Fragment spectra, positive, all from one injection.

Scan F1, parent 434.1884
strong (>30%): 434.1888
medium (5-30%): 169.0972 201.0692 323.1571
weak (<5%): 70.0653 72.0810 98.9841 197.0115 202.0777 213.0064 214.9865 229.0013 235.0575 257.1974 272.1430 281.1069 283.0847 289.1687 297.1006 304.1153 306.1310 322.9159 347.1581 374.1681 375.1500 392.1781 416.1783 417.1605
Precursor loses H2O to 416.1783, C2H2O to 392.1781, C2H4O2 to 374.1681. Small ions: 169.0972 C8H13N2O2+, 72.0810 C4H10N+, 70.0653 C4H8N+. No formula scored well. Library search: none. It comes off at 219 s. CE 25.

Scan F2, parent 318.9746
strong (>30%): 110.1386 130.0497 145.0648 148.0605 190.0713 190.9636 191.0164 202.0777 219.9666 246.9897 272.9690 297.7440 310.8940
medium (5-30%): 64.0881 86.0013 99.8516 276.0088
Precursor loses CH2O2 to 272.9690. No formula scored well. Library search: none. It comes off at 231 s. CE 25.

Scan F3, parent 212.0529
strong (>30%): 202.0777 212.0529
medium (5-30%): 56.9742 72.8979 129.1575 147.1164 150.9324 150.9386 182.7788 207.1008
Composition C7H11NNaO5+; not identified further. Another ion of the same compound would help confirm this. Much of the strong signal is not assigned to this ion. It comes off at 234 s. CE 25.

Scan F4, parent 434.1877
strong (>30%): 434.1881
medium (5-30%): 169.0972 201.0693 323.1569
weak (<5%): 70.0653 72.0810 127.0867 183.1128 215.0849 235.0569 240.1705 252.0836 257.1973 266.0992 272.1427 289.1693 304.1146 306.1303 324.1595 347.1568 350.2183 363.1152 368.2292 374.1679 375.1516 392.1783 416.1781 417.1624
Precursor loses NH3 to 417.1624, H2O to 416.1781, C2H2O to 392.1783, C2H4O2 to 374.1679. Small ions: 169.0972 C8H13N2O2+, 127.0867 C6H11N2O+, 72.0810 C4H10N+, 70.0653 C4H8N+. No formula scored well. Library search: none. It comes off at 244 s. CE 25.

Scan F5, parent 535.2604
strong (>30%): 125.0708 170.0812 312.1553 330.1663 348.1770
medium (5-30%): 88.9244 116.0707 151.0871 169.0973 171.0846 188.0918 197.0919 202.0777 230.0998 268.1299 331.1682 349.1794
Small ions: 170.0812 C8H12NO3+, 169.0973 C8H13N2O2+, 151.0871 C8H11N2O+, 125.0708 C6H9N2O+, 116.0707 C5H10NO2+. No formula scored well. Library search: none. It comes off at 248 s. CE 25.

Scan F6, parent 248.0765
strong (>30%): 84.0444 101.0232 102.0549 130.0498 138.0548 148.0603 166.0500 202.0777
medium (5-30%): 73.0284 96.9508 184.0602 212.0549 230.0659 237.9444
Tentatively N(2)-Succinylglutamate, O=C(O)CCC(=O)NC(CCC(=O)O)C(=O)O (C9H13NO7, [M+H]+). Class: Carboxylic acids and derivatives. (p = 0.63). It comes off at 318 s. CE 25.
Assigned peaks: 73.0284: C3H5O2+; 84.0444: C4H6NO+; 101.0232: C4H5O3+; 102.0549: C4H8NO2+; 130.0498: C5H8NO3+; 138.0548: C7H8NO2+; 148.0603: C5H10NO4+; 166.0500: C8H8NO3+ (CH6O4 lost); 184.0602: C8H10NO4+ (CH2O2 + H2O lost); 212.0549: C9H10NO5+ (2 H2O lost); 230.0659: C9H12NO6+ (H2O lost)
Candidates for C9H13NO7 [M+H]+, with the chance of each: N(2)-Succinylglutamate, O=C(O)CCC(=O)NC(CCC(=O)O)C(=O)O (63%); other (37%)

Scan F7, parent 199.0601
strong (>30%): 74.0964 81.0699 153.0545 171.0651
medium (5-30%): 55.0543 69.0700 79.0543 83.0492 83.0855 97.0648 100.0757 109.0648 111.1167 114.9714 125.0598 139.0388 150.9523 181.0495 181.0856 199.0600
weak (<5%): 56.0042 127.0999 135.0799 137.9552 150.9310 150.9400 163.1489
C9H11O5+; most likely C9H10O5 as [M+H]+. No structure assigned. (p = 0.72). It comes off at 347 s. CE 25.
Assigned peaks: 55.0543: C4H7+; 69.0700: C5H9+; 79.0543: C6H7+; 81.0699: C6H9+; 83.0492: C5H7O+; 83.0855: C6H11+; 97.0648: C6H9O+; 109.0648: C7H9O+ (C2H2O4 lost); 125.0598: C7H9O2+ (C2H2O3 lost); 139.0388: C7H7O3+ (C2H4O2 lost); 153.0545: C8H9O3+ (CH2O2 lost); 171.0651: C8H11O4+ (CO lost); 181.0495: C9H9O4+ (H2O lost); 199.0600: precursor

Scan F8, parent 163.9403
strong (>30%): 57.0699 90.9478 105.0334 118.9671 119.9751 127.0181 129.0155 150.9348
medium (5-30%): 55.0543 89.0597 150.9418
No formula scored well. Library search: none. It comes off at 385 s. CE 25.

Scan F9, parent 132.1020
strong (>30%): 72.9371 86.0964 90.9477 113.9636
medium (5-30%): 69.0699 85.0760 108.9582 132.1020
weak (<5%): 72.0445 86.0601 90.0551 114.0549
C6H14NO2+; most likely C6H13NO2 as [M+H]+. No structure assigned. Much of the strong signal is not assigned to this ion. It comes off at 403 s. CE 25.

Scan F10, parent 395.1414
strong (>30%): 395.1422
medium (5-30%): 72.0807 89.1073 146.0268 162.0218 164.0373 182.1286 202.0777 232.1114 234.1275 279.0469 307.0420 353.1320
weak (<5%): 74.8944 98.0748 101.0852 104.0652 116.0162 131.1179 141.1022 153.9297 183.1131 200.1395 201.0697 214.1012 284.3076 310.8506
C14H27N4O5S2+; most likely C14H26N4O5S2 as [M+H]+. No structure assigned. Class: Carboxylic acids and derivatives. (p = 0.77). It comes off at 418 s. CE 25.
Assigned peaks: 72.0807: C4H10N+; 89.1073: C4H13N2+; 116.0162: C4H6NOS+; 131.1179: C6H15N2O+; 141.1022: C7H13N2O+; 146.0268: C5H8NO2S+; 162.0218: C5H8NO3S+; 164.0373: C5H10NO3S+; 182.1286: C9H16N3O+; 183.1131: C9H15N2O2+; 200.1395: C9H18N3O2+; 201.0697: C8H13N2O2S+; 214.1012: C9H16N3OS+; 232.1114: C9H18N3O2S+; 234.1275: C9H20N3O2S+; 279.0469: C9H15N2O4S2+; 307.0420: C10H15N2O5S2+ (C4H12N2 lost); 353.1320: C12H25N4O4S2+ (C2H2O lost); 395.1422: precursor
Candidates for C14H26N4O5S2 [M+H]+, with the chance of each: CC(=O)NC(CSSCC(NC(C)=O)C(=O)NCCCCN)C(=O)O (in silico) (8%); CC(SSC(C)C(=O)NCC(=O)NCCCCN)C(=O)NCC(=O)O (in silico) (7%); other (85%)

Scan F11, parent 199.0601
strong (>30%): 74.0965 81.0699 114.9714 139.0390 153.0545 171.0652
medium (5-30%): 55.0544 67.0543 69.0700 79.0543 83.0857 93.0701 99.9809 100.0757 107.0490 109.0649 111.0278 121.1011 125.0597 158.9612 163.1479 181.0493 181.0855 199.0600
C9H11O5+; most likely C9H10O5 as [M+H]+. No structure assigned. (p = 0.71). It comes off at 418 s. CE 25.
Assigned peaks: 55.0544: C4H7+; 67.0543: C5H7+; 69.0700: C5H9+; 79.0543: C6H7+; 81.0699: C6H9+; 83.0857: C6H11+; 93.0701: C7H9+; 107.0490: C7H7O+ (C2H4O4 lost); 109.0649: C7H9O+ (C2H2O4 lost); 125.0597: C7H9O2+ (C2H2O3 lost); 139.0390: C7H7O3+ (C2H4O2 lost); 153.0545: C8H9O3+ (CH2O2 lost); 171.0652: C8H11O4+ (CO lost); 181.0493: C9H9O4+ (H2O lost); 199.0600: precursor

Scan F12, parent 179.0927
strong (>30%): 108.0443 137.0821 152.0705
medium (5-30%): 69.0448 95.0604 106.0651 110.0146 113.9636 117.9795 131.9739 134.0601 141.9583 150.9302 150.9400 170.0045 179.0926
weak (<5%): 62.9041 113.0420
Ion formula probably C8H11N4O+. The call may need more than this one scan. (p = 0.66). It comes off at 421 s. CE 25.
Assigned peaks: 69.0448: C3H5N2+; 95.0604: C5H7N2+ (C3H4N2O lost); 106.0651: C7H8N+ (CH3N3O lost); 108.0443: C6H6NO+ (C2H5N3 lost); 137.0821: C6H9N4+ (C2H2O lost); 179.0926: precursor

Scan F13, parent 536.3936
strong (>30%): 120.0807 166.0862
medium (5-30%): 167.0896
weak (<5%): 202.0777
Ranked ion formulas (unconfirmed): C31H54NO6+, score 0.75. Assuming C31H54NO6+: fragment formulas: 166.0862 C9H12NO2+, 120.0807 C8H10N+. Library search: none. It comes off at 427 s. CE 25.

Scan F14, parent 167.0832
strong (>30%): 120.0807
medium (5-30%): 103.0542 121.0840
Small ions: 120.0807 C8H10N+, 103.0542 C8H7+. Possible markers: 120.0807 (phenylalanine immonium). No formula scored well. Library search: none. The spectrum may be mixed. It comes off at 428 s. CE 25.

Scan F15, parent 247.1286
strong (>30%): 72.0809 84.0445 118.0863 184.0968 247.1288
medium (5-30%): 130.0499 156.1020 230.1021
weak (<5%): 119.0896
Tentatively gamma-glutamylvaline, CC(C)C(NC(=O)CCC(N)C(=O)O)C(=O)O (C10H18N2O5, [M+H]+). Class: Carboxylic acids and derivatives. (p = 0.58). It comes off at 471 s. CE 25.
Assigned peaks: 72.0809: C4H10N+; 84.0445: C4H6NO+; 118.0863: C5H12NO2+; 130.0499: C5H8NO3+; 156.1020: C8H14NO2+ (C2H5NO3 lost); 184.0968: C9H14NO3+ (CH5NO2 lost); 230.1021: C10H16NO5+ (NH3 lost); 247.1288: precursor
Candidates for C10H18N2O5 [M+H]+, with the chance of each: gamma-glutamylvaline, CC(C)C(NC(=O)CCC(N)C(=O)O)C(=O)O (58%); 2-amino-5-[[(1S)-1-carboxybutyl]amino]-5-oxopentanoic acid, CCCC(NC(=O)CCC(N)C(=O)O)C(=O)O (4%); other (38%)

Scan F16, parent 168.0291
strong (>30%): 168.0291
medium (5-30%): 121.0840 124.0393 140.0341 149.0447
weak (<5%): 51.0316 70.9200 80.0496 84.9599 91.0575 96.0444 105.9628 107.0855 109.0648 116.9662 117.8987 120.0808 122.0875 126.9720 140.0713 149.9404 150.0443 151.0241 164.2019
C7H6NO4+; most likely C7H5NO4 as [M+H]+. No structure assigned. It comes off at 481 s. CE 25.

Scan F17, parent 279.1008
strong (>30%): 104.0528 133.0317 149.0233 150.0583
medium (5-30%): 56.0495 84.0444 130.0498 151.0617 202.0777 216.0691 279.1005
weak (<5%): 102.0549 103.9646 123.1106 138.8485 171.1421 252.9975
Tentatively gamma-Glutamylmethionine, CSCCC(NC(=O)CCC(N)C(=O)O)C(=O)O (C10H18N2O5S, [M+H]+). Class: Carboxylic acids and derivatives. (p = 0.69). It comes off at 482 s. CE 25.
Assigned peaks: 56.0495: C3H6N+; 84.0444: C4H6NO+; 102.0549: C4H8NO2+; 104.0528: C4H10NS+; 130.0498: C5H8NO3+; 133.0317: C5H9O2S+; 149.0233: C8H5O3+; 150.0583: C5H12NO2S+; 216.0691: C9H14NO3S+ (CH5NO2 lost); 279.1005: precursor
Candidates for C10H18N2O5S [M+H]+, with the chance of each: gamma-Glutamylmethionine, CSCCC(NC(=O)CCC(N)C(=O)O)C(=O)O (69%); other (31%)

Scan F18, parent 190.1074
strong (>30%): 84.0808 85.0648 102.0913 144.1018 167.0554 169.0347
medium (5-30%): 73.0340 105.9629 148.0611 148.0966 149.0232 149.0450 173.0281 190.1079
Composition C8H16NO4+; not identified further. (p = 1.00). It comes off at 502 s. CE 25.
Assigned peaks: 84.0808: C5H10N+; 85.0648: C5H9O+; 102.0913: C5H12NO+ (C3H4O3 lost); 144.1018: C7H14NO2+ (CH2O2 lost); 148.0611: C5H10NO4+ (C3H6 lost); 148.0966: C6H14NO3+ (C2H2O lost); 190.1079: precursor

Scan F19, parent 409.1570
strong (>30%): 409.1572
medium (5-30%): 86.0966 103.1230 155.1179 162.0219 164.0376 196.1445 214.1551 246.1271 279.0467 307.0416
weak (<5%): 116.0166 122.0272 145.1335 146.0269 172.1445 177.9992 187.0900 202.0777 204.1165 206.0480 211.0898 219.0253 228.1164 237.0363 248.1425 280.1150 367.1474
Precursor loses C2H2O to 367.1474, C5H7NO3 to 280.1150. Ranked ion formulas (unconfirmed): C15H29N4O5S2+, score 0.59. If right, neutral C15H28N4O5S2, [M+H]+. Assuming C15H29N4O5S2+: assigned ions: 367.1474 C13H27N4O4S2+, 307.0416 C10H15N2O5S2+, 280.1150 C10H22N3O2S2+, 279.0467 C9H15N2O4S2+, 248.1425 C10H22N3O2S+, 246.1271 C10H20N3O2S+, 237.0363 C7H13N2O3S2+, 228.1164 C10H18N3OS+, 214.1551 C10H20N3O2+, 211.0898 C10H15N2OS+, 206.0480 C7H12NO4S+, 204.1165 C8H18N3OS+, 196.1445 C10H18N3O+, 187.0900 C8H15N2OS+, 177.9992 C5H8NO2S2+, 172.1445 C8H18N3O+, 164.0376 C5H10NO3S+, 162.0219 C5H8NO3S+, 155.1179 C8H15N2O+, 146.0269 C5H8NO2S+, 145.1335 C7H17N2O+, 122.0272 C3H8NO2S+, 116.0166 C4H6NOS+, 103.1230 C5H15N2+, 86.0966 C5H12N+. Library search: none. It comes off at 509 s. CE 25.

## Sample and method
Species: Homo sapiens
Mass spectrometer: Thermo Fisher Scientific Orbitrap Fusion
Sample metadata: clinical group: maternal vitamin D sufficient (25-D >45 ng/mL); material: infant stool; extract: methanol; sample source: Infant Stool MS Ionization; vitamin d status: High; chromatography: Reversed phase; Phenomenex Luna C18 (100 mm x 1 mm, 3-micron, 100 angstrom Pore)
Dataset: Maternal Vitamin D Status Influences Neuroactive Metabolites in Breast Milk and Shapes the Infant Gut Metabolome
